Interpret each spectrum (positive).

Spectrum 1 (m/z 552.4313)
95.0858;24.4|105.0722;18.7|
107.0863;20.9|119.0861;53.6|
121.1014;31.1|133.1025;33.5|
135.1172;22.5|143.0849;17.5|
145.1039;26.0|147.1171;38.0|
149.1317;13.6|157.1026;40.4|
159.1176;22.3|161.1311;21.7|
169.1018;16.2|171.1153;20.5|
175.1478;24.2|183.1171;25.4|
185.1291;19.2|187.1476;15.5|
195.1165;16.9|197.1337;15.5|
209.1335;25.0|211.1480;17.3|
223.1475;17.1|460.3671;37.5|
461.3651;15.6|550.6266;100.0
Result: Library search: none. Formula: undetermined. Fragments with one fitting formula: 157.1026 C12H13+, 133.1025 C10H13+, 107.0863 C8H11+. RT = 641 s

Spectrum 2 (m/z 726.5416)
86.0970;3.7|133.0947;3.5|
146.9809;5.9|184.0742;100.0|
185.0796;4.5|337.2746;37.2 = C21H37O3+|
338.2735;6.9 = C20H36NO3+|339.2887;3.8|
363.2881;16.3|364.2652;4.0|
364.2927;3.0|390.2748;5.8|
540.4715;9.4|541.4750;3.7|
585.5200;4.1|587.5246;3.1|
664.4757;4.7 = C38H67NO6P+ (loss of C3H10O)|665.4670;5.8|
685.4227;4.2|723.5449;8.5|
724.5446;3.8
Result: A weak lead: PE O-36:4, C41H76NO7P, [M+H]+. (p = 0.62). RT = 589 s

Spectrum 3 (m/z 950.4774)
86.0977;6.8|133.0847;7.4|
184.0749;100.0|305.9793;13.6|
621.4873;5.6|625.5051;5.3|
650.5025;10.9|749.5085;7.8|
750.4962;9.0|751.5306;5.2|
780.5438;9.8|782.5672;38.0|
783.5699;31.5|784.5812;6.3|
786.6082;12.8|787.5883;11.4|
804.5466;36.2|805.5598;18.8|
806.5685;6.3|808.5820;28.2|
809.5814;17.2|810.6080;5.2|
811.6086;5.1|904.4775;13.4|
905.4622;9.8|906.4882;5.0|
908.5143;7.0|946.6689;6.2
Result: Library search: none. Formula: undetermined. Mass differences fit CH2O2 to 904.4775. Fragments with one fitting formula: 86.0977 C5H12N+. RT = 585 s

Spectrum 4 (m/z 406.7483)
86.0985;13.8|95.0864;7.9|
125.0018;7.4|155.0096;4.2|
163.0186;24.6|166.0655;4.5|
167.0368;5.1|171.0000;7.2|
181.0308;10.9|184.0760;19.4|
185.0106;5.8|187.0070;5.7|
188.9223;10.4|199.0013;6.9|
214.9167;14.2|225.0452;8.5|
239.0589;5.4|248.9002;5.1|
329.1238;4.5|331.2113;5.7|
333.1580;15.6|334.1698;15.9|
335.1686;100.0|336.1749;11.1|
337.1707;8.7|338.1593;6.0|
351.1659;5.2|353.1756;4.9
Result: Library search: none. Formula: undetermined. Fragments with one fitting formula: 95.0864 C7H11+, 86.0985 C5H12N+. RT = 734 s

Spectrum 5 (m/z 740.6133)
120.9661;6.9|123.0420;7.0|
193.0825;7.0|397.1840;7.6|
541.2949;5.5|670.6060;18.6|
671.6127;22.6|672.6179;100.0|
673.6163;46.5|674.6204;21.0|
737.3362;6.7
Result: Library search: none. Formula candidates: C42H82N3O7+, score 0.08. RT = 709 s

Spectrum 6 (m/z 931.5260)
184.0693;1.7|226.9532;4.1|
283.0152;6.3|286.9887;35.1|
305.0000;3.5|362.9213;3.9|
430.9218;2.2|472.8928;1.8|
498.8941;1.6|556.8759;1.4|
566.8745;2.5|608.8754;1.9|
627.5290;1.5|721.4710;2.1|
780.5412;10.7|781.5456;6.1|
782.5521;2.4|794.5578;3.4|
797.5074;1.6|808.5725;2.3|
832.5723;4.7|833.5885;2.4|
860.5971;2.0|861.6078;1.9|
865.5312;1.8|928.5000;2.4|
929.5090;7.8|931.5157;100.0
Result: Ion formula probably C49H81NaO13P+. RT = 729 s

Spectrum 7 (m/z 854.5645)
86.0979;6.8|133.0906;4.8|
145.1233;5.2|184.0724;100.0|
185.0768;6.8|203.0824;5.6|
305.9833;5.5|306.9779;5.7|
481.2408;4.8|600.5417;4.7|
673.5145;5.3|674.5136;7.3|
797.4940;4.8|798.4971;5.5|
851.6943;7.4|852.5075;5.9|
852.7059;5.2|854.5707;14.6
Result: Ion formula probably C50H81NO8P+. RT = 614 s

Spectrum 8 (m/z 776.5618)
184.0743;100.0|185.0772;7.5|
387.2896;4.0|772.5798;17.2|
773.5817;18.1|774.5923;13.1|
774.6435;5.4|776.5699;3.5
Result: Ion formula probably C45H79NO7P+. Class: Glycerophospholipids. This scan alone may not settle the call. (p = 0.88). RT = 558 s

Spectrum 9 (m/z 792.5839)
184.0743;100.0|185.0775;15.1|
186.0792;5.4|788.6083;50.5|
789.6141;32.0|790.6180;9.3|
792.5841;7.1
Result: Ion C46H83NO7P+, likely [M+H]+ of C46H82NO7P; structure open. Class: Glycerophospholipids. (p = 0.88). RT = 549 s

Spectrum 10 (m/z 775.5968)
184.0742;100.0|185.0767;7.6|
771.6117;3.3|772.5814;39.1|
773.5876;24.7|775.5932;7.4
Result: Ion formula probably C42H84N2O8P+. Class: Glycerophospholipids. (p = 0.87). RT = 560 s

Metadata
Source: Homo sapiens
Instrument: maXis
Preparation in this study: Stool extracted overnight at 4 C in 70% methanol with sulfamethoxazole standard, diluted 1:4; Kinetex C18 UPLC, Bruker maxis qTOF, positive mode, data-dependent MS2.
Material: blood serum
Clinical group: inflammatory bowel disease
Dataset: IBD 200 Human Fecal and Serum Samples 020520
Keywords: human, fecal, IBD
